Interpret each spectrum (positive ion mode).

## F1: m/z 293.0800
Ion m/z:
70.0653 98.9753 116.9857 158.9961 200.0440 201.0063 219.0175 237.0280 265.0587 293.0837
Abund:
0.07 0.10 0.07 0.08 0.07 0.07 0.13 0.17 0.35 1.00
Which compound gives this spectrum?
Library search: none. Formula: undetermined. By mass alone: 70.0653 C4H8N+. tR 0.3 min.

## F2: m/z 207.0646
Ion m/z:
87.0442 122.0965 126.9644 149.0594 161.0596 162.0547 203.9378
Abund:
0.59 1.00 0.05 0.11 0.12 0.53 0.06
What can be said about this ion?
Composition C11H11O4+; not identified further. A better scan would help confirm this. Much of the strong signal is not assigned to this ion. tR 0.7 min.

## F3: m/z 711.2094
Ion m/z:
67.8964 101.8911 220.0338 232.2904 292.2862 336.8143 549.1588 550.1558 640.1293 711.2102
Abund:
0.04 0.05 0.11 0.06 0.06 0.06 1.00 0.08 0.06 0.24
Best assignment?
Likely formula C30H40O18 ([M+Na]+, ion C30H40NaO18+). Likely class: Tannins. A better scan would help confirm this. Confidence 0.93. tR 2.9 min.
Structure candidates for C30H40O18 [M+Na]+, most likely first: 11% COc1cc(OC2OC(COC(=O)c3cc(OC)c(OC4OC(CO)C(O)C(O)C4O)c(OC)c3)C(O)C(O)C2O)cc(OC)c1OC (in silico); 7% COc1cc(C(=O)OCC2OC(Oc3c(OC)cc(CO)cc3OC)C(O)C(O)C2O)cc(OC)c1OC1OC(CO)C(O)C(O)C1O (in silico); 82% something else
Assigned peaks: 220.0338: C9H9NaO5+•; 711.2102: precursor

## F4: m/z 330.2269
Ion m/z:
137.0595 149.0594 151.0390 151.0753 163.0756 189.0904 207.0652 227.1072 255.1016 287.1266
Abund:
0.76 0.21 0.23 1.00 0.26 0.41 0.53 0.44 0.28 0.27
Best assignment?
Best ion formula, uncertain: C17H32NO5+. Confidence 0.67. tR 2.9 min.
Assigned peaks: 137.0595: C8H9O2+; 149.0594: C9H9O2+; 151.0390: C8H7O3+; 151.0753: C9H11O2+; 163.0756: C10H11O2+

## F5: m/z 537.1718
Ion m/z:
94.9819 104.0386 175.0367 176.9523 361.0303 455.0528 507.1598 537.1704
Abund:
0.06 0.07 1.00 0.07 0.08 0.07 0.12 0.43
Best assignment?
Likely formula C27H30O10 ([M+Na]+, ion C27H30NaO10+). Another ion of the same compound would help confirm this. Confidence 0.75. tR 3.1 min.
Assigned peaks: 175.0367: C8H8NaO3+; 537.1704: precursor

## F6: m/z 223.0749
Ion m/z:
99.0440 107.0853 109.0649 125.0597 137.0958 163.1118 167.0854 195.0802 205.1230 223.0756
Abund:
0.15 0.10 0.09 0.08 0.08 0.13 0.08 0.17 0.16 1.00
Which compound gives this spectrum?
Likely formula C15H10O2 ([M+H]+, ion C15H11O2+). tR 3.5 min.

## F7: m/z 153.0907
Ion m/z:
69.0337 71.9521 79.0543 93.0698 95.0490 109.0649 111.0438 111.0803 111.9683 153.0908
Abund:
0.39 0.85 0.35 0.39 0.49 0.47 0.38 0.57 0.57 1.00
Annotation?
Composition C9H13O2+; not identified further. Confidence 1.00. tR 4.2 min.
Assigned peaks: 69.0337: C4H5O+; 79.0543: C6H7+; 93.0698: C7H9+; 95.0490: C6H7O+; 109.0649: C7H9O+; 111.0438: C6H7O2+; 111.0803: C7H11O+; 153.0908: precursor

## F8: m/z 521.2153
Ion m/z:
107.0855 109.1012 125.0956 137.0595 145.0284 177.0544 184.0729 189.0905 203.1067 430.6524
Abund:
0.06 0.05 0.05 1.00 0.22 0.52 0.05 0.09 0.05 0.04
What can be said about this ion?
Likely formula C30H32O8 ([M+H]+, ion C30H33O8+). Confidence 0.90. tR 5.6 min.
Assigned peaks: 107.0855: C8H11+; 109.1012: C8H13+; 125.0956: C8H13O+; 137.0595: C8H9O2+; 145.0284: C9H5O2+; 177.0544: C10H9O3+; 189.0905: C12H13O2+; 203.1067: C13H15O2+

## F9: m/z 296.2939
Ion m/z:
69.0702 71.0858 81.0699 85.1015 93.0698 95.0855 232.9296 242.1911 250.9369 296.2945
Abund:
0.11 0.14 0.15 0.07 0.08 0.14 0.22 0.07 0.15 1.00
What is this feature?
Composition C19H38NO+; not identified further. A better scan would help confirm this. Confidence 0.91. tR 6.1 min.
Assigned peaks: 69.0702: C5H9+; 71.0858: C5H11+; 81.0699: C6H9+; 85.1015: C6H13+; 93.0698: C7H9+; 95.0855: C7H11+; 296.2945: precursor

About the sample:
Organism or sample type: Homo sapiens
Mass spectrometer: Q Exactive
Preparation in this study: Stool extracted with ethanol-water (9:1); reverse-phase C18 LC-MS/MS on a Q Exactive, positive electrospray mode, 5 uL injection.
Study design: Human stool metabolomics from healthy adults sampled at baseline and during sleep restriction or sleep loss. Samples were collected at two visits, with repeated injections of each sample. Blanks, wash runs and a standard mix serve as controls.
Extract: ethanol-water (9:1)
Time: visit 1
Method: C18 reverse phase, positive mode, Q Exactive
Treatment: sleep restriction/sleep loss
Material: stool
Study: ONR Primary - Stool
